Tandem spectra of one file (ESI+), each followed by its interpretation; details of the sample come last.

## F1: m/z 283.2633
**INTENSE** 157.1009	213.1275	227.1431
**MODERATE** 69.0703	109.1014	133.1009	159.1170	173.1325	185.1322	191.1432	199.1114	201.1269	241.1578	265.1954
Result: Best ion formula, uncertain: C18H35O2+. Retention time: 417 s.

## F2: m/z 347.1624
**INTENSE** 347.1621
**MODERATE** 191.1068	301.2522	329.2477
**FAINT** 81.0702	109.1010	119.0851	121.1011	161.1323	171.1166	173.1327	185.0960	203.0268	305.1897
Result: Fragments with one fitting formula: 173.1327 C13H17+, 171.1166 C13H15+, 161.1323 C12H17+, 121.1011 C9H13+, 119.0851 C9H11+, 109.1010 C8H13+, 81.0702 C6H9+. Retention time: 424 s.

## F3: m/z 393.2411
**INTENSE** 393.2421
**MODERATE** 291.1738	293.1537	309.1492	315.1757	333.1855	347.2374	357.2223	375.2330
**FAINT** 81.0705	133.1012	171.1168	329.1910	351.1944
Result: Best ion formula, uncertain: C19H38O6P+. This scan alone may not settle the call. Retention time: 424 s.

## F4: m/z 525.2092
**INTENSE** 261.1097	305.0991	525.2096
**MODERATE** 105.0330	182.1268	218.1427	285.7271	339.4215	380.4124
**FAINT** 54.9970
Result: Ion C27H34NaO9+, likely [M+Na]+ of C27H34O9; structure open. (p = 0.83). Retention time: 424 s.
Assigned peaks: 525.2096 = C27H34NaO9+ precursor | 305.0991 = C14H18NaO6+ | 261.1097 = C13H18NaO4+ | 105.0330 = C7H5O+

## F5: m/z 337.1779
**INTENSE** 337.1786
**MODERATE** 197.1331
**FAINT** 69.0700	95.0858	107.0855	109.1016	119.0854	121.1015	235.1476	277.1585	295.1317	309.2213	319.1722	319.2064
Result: Best ion formula, uncertain: C20H26NaO3+. (p = 0.64). Retention time: 425 s.
Assigned peaks: 337.1786 = C20H26NaO3+ precursor | 277.1585 = C20H21O+ (H5NaO2 lost) | 235.1476 = C18H19+ (C2H7NaO3 lost) | 197.1331 = C15H17+ (C5H9NaO3 lost) | 121.1015 = C9H13+ | 119.0854 = C9H11+ | 109.1016 = C8H13+ | 107.0855 = C8H11+ | 95.0858 = C7H11+ | 69.0700 = C5H9+

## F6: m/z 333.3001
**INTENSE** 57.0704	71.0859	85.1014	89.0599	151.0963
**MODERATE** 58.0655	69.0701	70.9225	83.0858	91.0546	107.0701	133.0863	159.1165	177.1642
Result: Tentatively 2-[2-(2-tridecoxyethoxy)ethoxy]ethanol, CCCCCCCCCCCCCOCCOCCOCCO or a related isomer (C19H40O4, [M+H]+). (p = 0.56). Retention time: 430 s.
Ranked candidates for C19H40O4 [M+H]+: 2-[2-(2-tridecoxyethoxy)ethoxy]ethanol, CCCCCCCCCCCCCOCCOCCOCCO (56%) | 2-[2-[2-(11-methyldodecoxy)ethoxy]ethoxy]ethanol, CC(C)CCCCCCCCCCOCCOCCOCCO (6%) | not listed (38%)
Assigned peaks: 177.1642 = C13H21+ (C6H20O4 lost) | 151.0963 = C6H15O4+ (C13H26 lost) | 107.0701 = C4H11O3+ | 91.0546 = C7H7+ | 85.1014 = C6H13+ | 83.0858 = C6H11+ | 71.0859 = C5H11+ | 69.0701 = C5H9+ | 57.0704 = C4H9+

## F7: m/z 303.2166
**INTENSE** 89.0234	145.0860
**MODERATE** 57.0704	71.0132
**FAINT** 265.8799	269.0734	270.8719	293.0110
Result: Tentatively dibutyl 2-butoxybutanedioate, CCCCOC(=O)CC(OCCCC)C(=O)OCCCC (C16H30O5, [M+H]+). (p = 0.60). Retention time: 435 s.
Ranked candidates for C16H30O5 [M+H]+: dibutyl 2-butoxybutanedioate, CCCCOC(=O)CC(OCCCC)C(=O)OCCCC (60%) | bis(2-methylpropyl) 2-(2-methylpropoxy)butanedioate, CC(C)COC(=O)CC(OCC(C)C)C(=O)OCC(C)C (9%) | not listed (31%)
Assigned peaks: 145.0860 = C7H13O3+ (C9H18O2 lost) | 89.0234 = C3H5O3+ | 71.0132 = C3H3O2+ | 57.0704 = C4H9+

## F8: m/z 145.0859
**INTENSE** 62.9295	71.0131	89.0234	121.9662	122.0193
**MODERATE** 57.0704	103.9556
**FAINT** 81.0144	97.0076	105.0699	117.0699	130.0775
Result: Ion C7H13O3+, likely [M+H]+ of C7H12O3; structure open. Some main peaks are unassigned, so the spectrum may be mixed. Retention time: 437 s.

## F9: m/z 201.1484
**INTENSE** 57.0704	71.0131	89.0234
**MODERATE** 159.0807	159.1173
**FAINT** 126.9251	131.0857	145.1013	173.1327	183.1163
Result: Ion C11H21O3+, likely [M+H]+ of C11H20O3; structure open. (p = 0.88). Retention time: 437 s.
Ranked candidates for C11H20O3 [M+H]+: octyl 3-oxopropanoate, CCCCCCCCOC(=O)CC=O (11%) | butyl 3-butoxyprop-2-enoate, CCCCOC=CC(=O)OCCCC (9%) | not listed (80%)
Assigned peaks: 89.0234 = C3H5O3+ (C8H16 lost) | 71.0131 = C3H3O2+ (C8H18O lost) | 57.0704 = C4H9+ (C7H12O3 lost)

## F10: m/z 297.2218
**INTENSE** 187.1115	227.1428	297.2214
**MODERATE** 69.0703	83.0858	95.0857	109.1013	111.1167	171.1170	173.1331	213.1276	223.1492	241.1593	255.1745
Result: Best ion formula, uncertain: C21H29O+. (p = 0.84). Retention time: 439 s.
Assigned peaks: 297.2214 = C21H29O+ precursor | 255.1745 = C18H23O+ (C3H6 lost) | 241.1593 = C17H21O+ (C4H8 lost) | 227.1428 = C16H19O+ (C5H10 lost) | 223.1492 = C17H19+ (C4H10O lost) | 213.1276 = C15H17O+ (C6H12 lost) | 187.1115 = C13H15O+ (C8H14 lost) | 173.1331 = C13H17+ (C8H12O lost) | 171.1170 = C13H15+ (C8H14O lost) | 111.1167 = C8H15+ (C13H14O lost) | 109.1013 = C8H13+ (C13H16O lost) | 95.0857 = C7H11+ | 83.0858 = C6H11+ | 69.0703 = C5H9+

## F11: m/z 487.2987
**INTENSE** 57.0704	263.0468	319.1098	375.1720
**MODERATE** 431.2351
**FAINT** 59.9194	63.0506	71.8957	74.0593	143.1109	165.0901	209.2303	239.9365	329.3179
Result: Tentatively CC(C)(C)c1cc2c(c(C(C)(C)C)c1)OP(=O)(O)Oc1c(cc(C(C)(C)C)cc1C(C)(C)C)C2 (C29H43O4P, [M+H]+). Likely class: Organic phosphoric acids and derivatives. (p = 0.53). Retention time: 442 s.
Ranked candidates for C29H43O4P [M+H]+: CC(C)(C)c1cc2c(c(C(C)(C)C)c1)OP(=O)(O)Oc1c(cc(C(C)(C)C)cc1C(C)(C)C)C2 (53%) | CC(C)(C)c1ccc2c(C(C)(C)C)c1Cc1c(C(C)(C)C)ccc(c1C(C)(C)C)OP(=O)(O)O2 (4%) | COP1(=O)Oc2c(cc(C(C)(C)C)cc2C(C)(C)C)-c2cc(C(C)(C)C)cc(C(C)(C)C)c2O1 (4%) | CC(C)(C)c1cc2c(c(C(C)(C)C)c1)Cc1c(cc(C(C)(C)C)cc1C(C)(C)C)OP(=O)(O)O2 (4%) | not listed (35%)
Assigned peaks: 431.2351 = C25H36O4P+ (C4H8 lost) | 375.1720 = C21H28O4P+ (C8H16 lost) | 319.1098 = C17H20O4P+ (C12H24 lost) | 263.0468 = C13H12O4P+ | 57.0704 = C4H9+

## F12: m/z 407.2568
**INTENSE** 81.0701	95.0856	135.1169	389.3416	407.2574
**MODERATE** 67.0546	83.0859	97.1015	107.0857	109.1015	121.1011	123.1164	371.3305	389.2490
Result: Best ion formula, uncertain: C25H36NaO3+. This ion alone may not settle the call. (p = 0.82). Retention time: 443 s.
Assigned peaks: 407.2574 = C25H36NaO3+ precursor | 135.1169 = C10H15+ | 123.1164 = C9H15+ | 121.1011 = C9H13+ | 109.1015 = C8H13+ | 107.0857 = C8H11+ | 97.1015 = C7H13+ | 95.0856 = C7H11+ | 83.0859 = C6H11+ | 81.0701 = C6H9+ | 67.0546 = C5H7+

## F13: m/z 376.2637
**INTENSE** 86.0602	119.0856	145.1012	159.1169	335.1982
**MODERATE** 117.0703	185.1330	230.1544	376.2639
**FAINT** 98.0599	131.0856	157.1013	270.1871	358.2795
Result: Best ion formula, uncertain: C26H34NO+. (p = 0.58). Retention time: 443 s.
Assigned peaks: 376.2639 = C26H34NO+ precursor | 230.1544 = C15H20NO+ (C11H14 lost) | 185.1330 = C14H17+ (C12H17NO lost) | 159.1169 = C12H15+ | 145.1012 = C11H13+ | 119.0856 = C9H11+ | 117.0703 = C9H9+ | 86.0602 = C4H8NO+

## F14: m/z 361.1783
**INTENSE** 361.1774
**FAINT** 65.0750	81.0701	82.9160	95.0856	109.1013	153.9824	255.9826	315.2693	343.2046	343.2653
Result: Composition C22H26NaO3+; not identified further. This ion alone may not settle the call. Retention time: 448 s.

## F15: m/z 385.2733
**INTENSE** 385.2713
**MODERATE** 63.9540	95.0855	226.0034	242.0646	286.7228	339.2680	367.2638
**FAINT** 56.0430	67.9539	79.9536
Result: Losses from the precursor: H2O to 367.2638, CH2O2 to 339.2680. Tentative formulas, best first: C25H37O3+ 0.92. Assuming C25H37O3+: main product ions: 367.2638 C25H35O2+, 339.2680 C24H35O+, 95.0855 C7H11+. Retention time: 448 s.

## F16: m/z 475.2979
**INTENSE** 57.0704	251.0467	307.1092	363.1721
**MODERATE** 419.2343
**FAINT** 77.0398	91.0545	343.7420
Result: Tentatively bis(2,4-ditert-butylphenyl) hydrogen phosphate, CC(C)(C)c1ccc(OP(=O)(O)Oc2ccc(C(C)(C)C)cc2C(C)(C)C)c(C(C)(C)C)c1 (C28H43O4P, [M+H]+). (p = 0.59). Retention time: 451 s.
Ranked candidates for C28H43O4P [M+H]+: bis(2,4-ditert-butylphenyl) hydrogen phosphate, CC(C)(C)c1ccc(OP(=O)(O)Oc2ccc(C(C)(C)C)cc2C(C)(C)C)c(C(C)(C)C)c1 (59%) | not listed (41%)
Assigned peaks: 419.2343 = C24H36O4P+ (C4H8 lost) | 363.1721 = C20H28O4P+ (C8H16 lost) | 307.1092 = C16H20O4P+ (C12H24 lost) | 251.0467 = C12H12O4P+ | 57.0704 = C4H9+

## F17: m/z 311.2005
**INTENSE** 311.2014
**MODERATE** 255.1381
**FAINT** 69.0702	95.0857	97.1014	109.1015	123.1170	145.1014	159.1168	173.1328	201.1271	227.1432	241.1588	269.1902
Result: Ion C21H27O2+, likely [M+H]+ of C21H26O2; structure open. (p = 0.72). Retention time: 461 s.
Assigned peaks: 311.2014 = C21H27O2+ precursor | 269.1902 = C19H25O+ (C2H2O lost) | 255.1381 = C17H19O2+ (C4H8 lost) | 241.1588 = C17H21O+ (C4H6O lost) | 227.1432 = C16H19O+ (C5H8O lost) | 201.1271 = C14H17O+ (C7H10O lost) | 173.1328 = C13H17+ (C8H10O2 lost) | 159.1168 = C12H15+ (C9H12O2 lost) | 145.1014 = C11H13+ (C10H14O2 lost) | 123.1170 = C9H15+ (C12H12O2 lost) | 109.1015 = C8H13+ | 97.1014 = C7H13+ | 95.0857 = C7H11+ | 69.0702 = C5H9+

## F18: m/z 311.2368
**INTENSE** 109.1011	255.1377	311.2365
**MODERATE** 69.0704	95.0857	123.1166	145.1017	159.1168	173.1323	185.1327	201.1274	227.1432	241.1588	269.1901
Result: Best ion formula, uncertain: C22H31O+. Retention time: 461 s.

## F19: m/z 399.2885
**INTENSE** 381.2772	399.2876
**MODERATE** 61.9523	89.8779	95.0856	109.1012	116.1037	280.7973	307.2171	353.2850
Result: Best ion formula, uncertain: C26H39O3+. Retention time: 463 s.

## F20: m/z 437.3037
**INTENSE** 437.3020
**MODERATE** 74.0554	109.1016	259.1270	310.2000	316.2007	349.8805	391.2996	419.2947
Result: Best ion formula, uncertain: C27H42NaO3+. This ion alone may not settle the call. Retention time: 481 s.

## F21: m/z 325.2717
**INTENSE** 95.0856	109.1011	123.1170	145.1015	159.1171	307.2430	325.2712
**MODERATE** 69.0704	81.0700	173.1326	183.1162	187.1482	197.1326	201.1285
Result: Fragments with one fitting formula: 123.1170 C9H15+, 109.1011 C8H13+, 95.0856 C7H11+, 81.0700 C6H9+, 69.0704 C5H9+. Retention time: 482 s.

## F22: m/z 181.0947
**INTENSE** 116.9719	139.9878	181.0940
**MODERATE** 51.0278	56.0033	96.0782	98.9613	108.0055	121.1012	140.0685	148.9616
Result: Best ion formula, uncertain: C7H14N2NaO2+. Some main peaks are unassigned, so the spectrum may be mixed. Retention time: 484 s.

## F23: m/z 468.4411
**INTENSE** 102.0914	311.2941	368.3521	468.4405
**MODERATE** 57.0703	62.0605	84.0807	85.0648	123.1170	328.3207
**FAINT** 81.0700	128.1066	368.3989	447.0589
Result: Likely CCCCCCCCCCCCCCCCCC(=O)OCCN1C(C)(C)CC(O)CC1(C)C or a close isomer (C29H57NO3, [M+H]+). Likely class: Fatty Acyls. (p = 0.72). Retention time: 486 s.
Ranked candidates for C29H57NO3 [M+H]+: CCCCCCCCCCCCCCCCCC(=O)OCCN1C(C)(C)CC(O)CC1(C)C (72%) | not listed (28%)
Assigned peaks: 468.4405 = C29H58NO3+ precursor | 368.3521 = C23H46NO2+ (C6H12O lost) | 328.3207 = C20H42NO2+ (C9H16O lost) | 311.2941 = C20H39O2+ (C9H19NO lost) | 128.1066 = C7H14NO+ | 123.1170 = C9H15+ | 102.0914 = C5H12NO+ | 85.0648 = C5H9O+ | 84.0807 = C5H10N+ | 62.0605 = C2H8NO+ | 57.0703 = C4H9+

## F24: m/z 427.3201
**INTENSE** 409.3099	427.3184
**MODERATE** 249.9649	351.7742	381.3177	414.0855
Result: Best ion formula, uncertain: C28H43O3+. Retention time: 497 s.

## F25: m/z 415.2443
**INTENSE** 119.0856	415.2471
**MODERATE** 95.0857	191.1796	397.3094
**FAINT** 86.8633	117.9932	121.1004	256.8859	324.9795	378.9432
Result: Fragments with one fitting formula: 119.0856 C9H11+, 95.0857 C7H11+. Tentative formulas, best first: C20H35N2O7+ 0.33. Retention time: 498 s.

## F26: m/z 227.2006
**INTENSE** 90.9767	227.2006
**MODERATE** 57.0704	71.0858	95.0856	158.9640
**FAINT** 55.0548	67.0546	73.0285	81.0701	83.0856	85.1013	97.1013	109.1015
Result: Ion C14H27O2+, likely [M+H]+ of C14H26O2; structure open. Retention time: 503 s.

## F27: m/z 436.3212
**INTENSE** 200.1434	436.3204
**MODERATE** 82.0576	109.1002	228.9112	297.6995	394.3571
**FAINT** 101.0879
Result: Best ion formula, uncertain: C29H42NO2+. (p = 0.52). Retention time: 505 s.
Ranked candidates for C29H41NO2 [M+H]+: CCCCCCC(C)(C)c1cc(O)c2c(c1)OC(C)(C)C1CCC(c3ccccn3)CC21 (11%) | not listed (89%)
Assigned peaks: 436.3204 = C29H42NO2+ precursor | 200.1434 = C14H18N+ | 109.1002 = C8H13+

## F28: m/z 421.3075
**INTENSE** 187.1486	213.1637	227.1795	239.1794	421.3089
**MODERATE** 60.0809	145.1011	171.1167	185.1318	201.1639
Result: Ion C27H42NaO2+, likely [M+Na]+ of C27H42O2; structure open. Likely class: Steroids and steroid derivatives. This ion alone may not settle the call. (p = 0.79). Retention time: 511 s.
Assigned peaks: 421.3089 = C27H42NaO2+ precursor | 239.1794 = C18H23+ (C9H19NaO2 lost) | 227.1795 = C17H23+ (C10H19NaO2 lost) | 213.1637 = C16H21+ | 201.1639 = C15H21+ | 187.1486 = C14H19+ | 185.1318 = C14H17+ | 171.1167 = C13H15+ | 145.1011 = C11H13+

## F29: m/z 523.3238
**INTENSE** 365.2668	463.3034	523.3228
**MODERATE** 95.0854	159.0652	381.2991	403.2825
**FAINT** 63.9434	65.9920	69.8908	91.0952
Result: Tentatively 2,3-diacetyloxypropyl 12-acetyloxyoctadecanoate, CCCCCCC(CCCCCCCCCCC(=O)OCC(COC(C)=O)OC(C)=O)OC(C)=O or a related isomer (C27H48O8, [M+Na]+). (p = 0.51). Retention time: 513 s.
Ranked candidates for C27H48O8 [M+Na]+: 2,3-diacetyloxypropyl 12-acetyloxyoctadecanoate, CCCCCCC(CCCCCCCCCCC(=O)OCC(COC(C)=O)OC(C)=O)OC(C)=O (37%) | 1,3-diacetyloxypropan-2-yl 12-acetyloxyoctadecanoate, CCCCCCC(CCCCCCCCCCC(=O)OC(COC(C)=O)COC(C)=O)OC(C)=O (7%) | CCCCCCCC(CCCCCCCCCC(=O)OCC(COC(C)=O)OC(C)=O)OC(C)=O (6%) | 2,3-diacetyloxypropyl 3-acetyloxyoctadecanoate, CCCCCCCCCCCCCCCC(CC(=O)OCC(COC(C)=O)OC(C)=O)OC(C)=O (3%) | not listed (47%)
Assigned peaks: 523.3228 = C27H48NaO8+ precursor | 463.3034 = C25H44NaO6+ (C2H4O2 lost) | 403.2825 = C23H40NaO4+ (C4H8O4 lost) | 365.2668 = C20H38NaO4+ (C7H10O4 lost) | 159.0652 = C7H11O4+ | 95.0854 = C7H11+

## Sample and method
Source given for the study: environmental samples
Acquired on: Q Exactive
This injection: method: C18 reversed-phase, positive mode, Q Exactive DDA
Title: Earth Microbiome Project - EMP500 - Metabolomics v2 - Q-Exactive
